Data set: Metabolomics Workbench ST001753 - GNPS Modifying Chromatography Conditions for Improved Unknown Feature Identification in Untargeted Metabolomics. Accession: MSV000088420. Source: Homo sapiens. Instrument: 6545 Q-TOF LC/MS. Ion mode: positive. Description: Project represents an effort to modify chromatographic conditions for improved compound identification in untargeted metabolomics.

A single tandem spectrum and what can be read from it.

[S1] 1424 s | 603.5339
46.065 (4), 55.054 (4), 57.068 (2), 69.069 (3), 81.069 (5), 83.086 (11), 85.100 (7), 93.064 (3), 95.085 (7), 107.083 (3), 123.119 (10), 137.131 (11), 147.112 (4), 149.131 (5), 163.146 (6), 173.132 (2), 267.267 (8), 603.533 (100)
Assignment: Ion formula C39H71O4+; adduct and structure open.
